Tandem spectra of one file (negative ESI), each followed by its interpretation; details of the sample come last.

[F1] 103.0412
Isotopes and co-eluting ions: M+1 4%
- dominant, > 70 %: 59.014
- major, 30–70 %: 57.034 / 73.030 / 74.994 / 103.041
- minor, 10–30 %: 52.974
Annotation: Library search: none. Formula: undetermined. Retention 15.7 min. CE 53.

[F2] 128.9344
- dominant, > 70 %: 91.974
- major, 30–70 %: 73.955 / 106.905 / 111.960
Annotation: Reads as inorganic or metal-containing ion. (p = 0.65) The spectrum may be mixed. Retention 13.6 min. CE 53.

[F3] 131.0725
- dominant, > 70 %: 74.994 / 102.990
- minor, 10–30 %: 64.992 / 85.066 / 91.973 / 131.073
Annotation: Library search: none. Formula: undetermined. The spectrum may be mixed. Retention 14.2 min. CE 53.

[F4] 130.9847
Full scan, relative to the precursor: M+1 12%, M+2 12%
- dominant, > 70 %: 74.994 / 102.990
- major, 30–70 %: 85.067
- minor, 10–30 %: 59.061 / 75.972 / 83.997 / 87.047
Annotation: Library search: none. Formula: undetermined. Losses from the precursor: CO to 102.990. Retention 15.2 min. CE 53.

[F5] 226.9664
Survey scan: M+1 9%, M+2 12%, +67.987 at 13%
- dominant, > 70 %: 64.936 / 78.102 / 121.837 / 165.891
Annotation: Reads as inorganic or metal-containing ion. (p = 0.65). Retention 14.8 min. CE 53.

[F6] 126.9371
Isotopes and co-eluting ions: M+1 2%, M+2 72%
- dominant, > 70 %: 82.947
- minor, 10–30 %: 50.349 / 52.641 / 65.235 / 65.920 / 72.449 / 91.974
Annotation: Reads as inorganic or metal-containing ion. A better scan would help confirm this. (p = 0.78). Retention 14.2 min. CE 53.

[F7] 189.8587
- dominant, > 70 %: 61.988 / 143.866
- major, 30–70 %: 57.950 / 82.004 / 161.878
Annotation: Reads as inorganic or metal-containing ion. (p = 0.65). Retention 15.8 min. CE 53.

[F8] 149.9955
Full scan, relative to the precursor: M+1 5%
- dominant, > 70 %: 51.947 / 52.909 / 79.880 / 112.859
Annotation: Reads as inorganic or metal-containing ion. (p = 0.65). Retention 15.2 min. CE 53.

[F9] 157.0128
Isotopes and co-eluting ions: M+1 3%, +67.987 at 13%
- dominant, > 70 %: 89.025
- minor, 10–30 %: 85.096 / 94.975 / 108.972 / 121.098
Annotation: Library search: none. Formula: undetermined. Retention 13.2 min. CE 53.

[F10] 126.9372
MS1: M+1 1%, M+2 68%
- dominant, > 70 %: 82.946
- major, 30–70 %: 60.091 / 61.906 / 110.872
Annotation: Reads as inorganic or metal-containing ion. (p = 0.65). Retention 13.1 min. CE 53.

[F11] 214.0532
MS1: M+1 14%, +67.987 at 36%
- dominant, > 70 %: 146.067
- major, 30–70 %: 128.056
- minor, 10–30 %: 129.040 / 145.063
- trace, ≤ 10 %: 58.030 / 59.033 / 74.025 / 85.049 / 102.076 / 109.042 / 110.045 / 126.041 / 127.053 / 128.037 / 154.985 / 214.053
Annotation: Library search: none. Formula: undetermined. Retention 12.0 min. CE 53.

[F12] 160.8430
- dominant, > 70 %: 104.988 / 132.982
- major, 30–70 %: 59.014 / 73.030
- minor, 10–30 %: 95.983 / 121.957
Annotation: Reads as inorganic or metal-containing ion. (p = 0.80) The spectrum may be mixed. Retention 14.2 min. CE 53.

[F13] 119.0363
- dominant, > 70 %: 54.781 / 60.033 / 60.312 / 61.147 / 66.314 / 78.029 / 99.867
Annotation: Ion formula probably C5H3N4-. Much of the strong signal is not assigned to this ion. The spectrum may be mixed. Retention 12.4 min. CE 53.

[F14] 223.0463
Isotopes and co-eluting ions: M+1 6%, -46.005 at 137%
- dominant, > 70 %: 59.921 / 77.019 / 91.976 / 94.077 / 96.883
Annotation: Reads as inorganic or metal-containing ion. (p = 0.65). Retention 13.9 min. CE 53.

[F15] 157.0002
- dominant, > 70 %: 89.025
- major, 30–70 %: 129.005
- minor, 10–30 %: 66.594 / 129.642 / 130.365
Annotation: Likely magnesium adduct ion: MgC5HN4O-. (p = 0.54) The spectrum may be mixed. Retention 14.7 min. CE 53.

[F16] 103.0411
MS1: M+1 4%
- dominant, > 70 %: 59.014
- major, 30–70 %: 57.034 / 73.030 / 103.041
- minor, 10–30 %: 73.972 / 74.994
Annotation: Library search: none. Formula: undetermined. Retention 14.2 min. CE 53.

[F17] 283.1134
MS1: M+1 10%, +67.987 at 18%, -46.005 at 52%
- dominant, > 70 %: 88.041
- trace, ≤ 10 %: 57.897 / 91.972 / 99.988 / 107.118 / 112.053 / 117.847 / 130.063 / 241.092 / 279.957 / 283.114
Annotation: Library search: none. Formula candidates: C9H19N2O8- (61% of fragment height). Retention 11.4 min. CE 53.

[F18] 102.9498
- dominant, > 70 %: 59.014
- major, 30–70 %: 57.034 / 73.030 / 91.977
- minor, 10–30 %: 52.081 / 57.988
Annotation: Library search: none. Formula: undetermined. The spectrum may be mixed. Retention 16.0 min. CE 53.

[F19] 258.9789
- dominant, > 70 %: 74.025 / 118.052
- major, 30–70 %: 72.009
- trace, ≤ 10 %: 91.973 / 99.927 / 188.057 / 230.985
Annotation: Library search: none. Formula: undetermined. The spectrum may be mixed. Retention 11.3 min. CE 53.

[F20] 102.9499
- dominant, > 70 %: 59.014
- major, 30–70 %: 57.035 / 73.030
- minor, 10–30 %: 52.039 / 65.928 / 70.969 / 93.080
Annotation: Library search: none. Formula: undetermined. The spectrum may be mixed. Retention 13.5 min. CE 53.

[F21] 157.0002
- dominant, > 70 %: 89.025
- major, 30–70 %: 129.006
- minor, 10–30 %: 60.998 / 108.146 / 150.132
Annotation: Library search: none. Formula: undetermined. Losses from the precursor: CO to 129.006. The spectrum may be mixed. Retention 14.2 min. CE 53.

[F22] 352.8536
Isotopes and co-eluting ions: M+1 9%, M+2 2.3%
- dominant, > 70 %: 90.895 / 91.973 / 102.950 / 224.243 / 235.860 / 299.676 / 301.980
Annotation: Reads as inorganic or metal-containing ion. (p = 0.65). Retention 16.0 min. CE 53.

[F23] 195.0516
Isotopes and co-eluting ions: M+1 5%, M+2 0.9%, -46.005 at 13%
- dominant, > 70 %: 75.009 [C2H3O3- loss of C4H8O4]
- major, 30–70 %: 59.014 [C2H3O2- loss of C4H8O5] / 195.052 [precursor]
- minor, 10–30 %: 129.021 [C5H5O4- loss of CH6O3] / 177.042
- trace, ≤ 10 %: 71.014 [C3H3O2- loss of C3H8O5] / 91.860 / 91.970
Annotation: Composition C6H11O7-; not identified further. (p = 0.92). Retention 12.8 min. CE 53.

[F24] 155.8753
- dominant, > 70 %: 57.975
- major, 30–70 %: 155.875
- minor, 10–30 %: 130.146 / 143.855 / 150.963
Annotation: Reads as inorganic or metal-containing ion. (p = 0.65). Retention 12.4 min. CE 53.

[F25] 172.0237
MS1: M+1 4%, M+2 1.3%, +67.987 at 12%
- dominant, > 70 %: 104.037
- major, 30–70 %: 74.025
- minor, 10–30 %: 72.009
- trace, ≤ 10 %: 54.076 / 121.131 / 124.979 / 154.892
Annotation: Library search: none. Formula: undetermined. Retention 12.1 min. CE 53.

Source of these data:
Sample origin: Rattus norvegicus
Instrument: Thermo Q Exactive Orbitrap
Material: serum
Health: control (group housed)
Time: 3 weeks treatment
Treatment: vehicle (saline)
Run details: group: Control; chromatography: HILIC; SeQuant ZIC-HILIC (150 x 2.1mm,5um)
Dataset: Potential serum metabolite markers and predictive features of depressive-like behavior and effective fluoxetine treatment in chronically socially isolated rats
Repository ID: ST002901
